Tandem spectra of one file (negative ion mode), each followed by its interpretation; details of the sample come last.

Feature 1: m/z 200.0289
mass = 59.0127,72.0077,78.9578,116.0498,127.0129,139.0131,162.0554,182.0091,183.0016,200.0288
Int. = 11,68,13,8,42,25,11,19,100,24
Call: Tentative composition C9H9ClNO2-. What was isolated is the M+2 isotope of that ion.

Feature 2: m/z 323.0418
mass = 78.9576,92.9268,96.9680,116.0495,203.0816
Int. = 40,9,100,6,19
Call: Tentative formulas, best first: C13H12N2O6P- (83% of fragment height); C14H12ClN2O5- (83% of fragment height). Top candidate: [M-H]- of C13H13N2O6P. Under C13H12N2O6P-: peaks explained: 203.0816 C11H11N2O2-, 116.0495 C8H6N-, 96.9680 H2O4P-, 78.9576 O3P-. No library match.

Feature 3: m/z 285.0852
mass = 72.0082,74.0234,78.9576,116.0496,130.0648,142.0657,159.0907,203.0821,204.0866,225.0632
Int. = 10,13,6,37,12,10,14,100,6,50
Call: Precursor loses C2H4O2 to 225.0632. Small ions: 159.0907 C10H11N2-, 142.0657 C10H8N-, 130.0648 C9H8N-, 116.0496 C8H6N-, 74.0234 C2H4NO2-, 72.0082 C2H2NO2-. No formula scored well. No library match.

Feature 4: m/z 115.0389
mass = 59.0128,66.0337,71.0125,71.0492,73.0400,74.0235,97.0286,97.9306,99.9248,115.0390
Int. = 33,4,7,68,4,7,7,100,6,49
annotation = C2H3O2- (C3H4O lost),-,C3H3O2- (C2H4O lost),C4H7O- (CO2 lost),-,-,C5H5O2- (H2O lost),-,-,precursor
Call: C5H7O3-; most likely C5H8O3 as [M-H]-. No structure assigned. (p = 0.96).
Structure candidates for C5H8O3 [M-H]-, most likely first: 46% 5-oxopentanoate, O=CCCCC(=O)O | 3% 6-hydroxyoxan-2-one, O=C1CCCC(O)O1 | 51% not listed

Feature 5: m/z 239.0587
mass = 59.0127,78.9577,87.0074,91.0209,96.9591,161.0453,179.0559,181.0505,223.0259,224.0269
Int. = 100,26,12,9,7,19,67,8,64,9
annotation = C2H3O2- acetate or sugar cross-ring ion,CClO2-,-,-,-,C9H7NO2-•,-,C9H10ClN2- (C2H2O2 lost),C10H8ClN2O2- (CH4 lost),-
Call: [M+Cl]- of C11H12N2O2, probably Tryptophan, NC(Cc1c[nH]c2ccccc12)C(=O)O. Likely class: Indoles and derivatives. This ion alone may not settle the call. (p = 0.81).

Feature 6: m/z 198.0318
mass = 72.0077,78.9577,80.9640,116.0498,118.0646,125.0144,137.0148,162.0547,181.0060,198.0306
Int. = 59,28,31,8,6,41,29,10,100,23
annotation = C2H2NO2-,CClO2-,-,C8H6N- (CH3ClO2 lost),C8H8N- (CHClO2 lost),C7H6Cl- (C2H3NO2 lost),C8H6Cl- (CH3NO2 lost),C9H8NO2- (HCl lost),-,precursor
Call: The ion is C9H9ClNO2-. Likely class: Carboxylic acids and derivatives. (p = 1.00).

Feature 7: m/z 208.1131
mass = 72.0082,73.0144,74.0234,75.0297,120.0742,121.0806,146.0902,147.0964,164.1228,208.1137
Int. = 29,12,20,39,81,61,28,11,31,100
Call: Precursor loses CO2 to 164.1228. Small ions: 74.0234 C2H4NO2-. Often a marker: 74.0234 (glycinate); isomers are possible. No formula scored well. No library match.

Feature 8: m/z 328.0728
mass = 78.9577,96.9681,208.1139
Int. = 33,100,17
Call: Tentative formulas, best first: C18H15ClNO3- (56% of fragment height). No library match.

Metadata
Source given for the study: Rattus norvegicus
MS platform: Thermo Q Exactive HF-X Orbitrap
Preparation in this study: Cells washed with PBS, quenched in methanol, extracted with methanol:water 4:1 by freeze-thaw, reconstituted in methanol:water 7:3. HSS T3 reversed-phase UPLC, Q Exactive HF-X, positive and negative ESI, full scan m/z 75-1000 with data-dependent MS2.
Method: negative ion mode, reversed phase HSS T3
Sample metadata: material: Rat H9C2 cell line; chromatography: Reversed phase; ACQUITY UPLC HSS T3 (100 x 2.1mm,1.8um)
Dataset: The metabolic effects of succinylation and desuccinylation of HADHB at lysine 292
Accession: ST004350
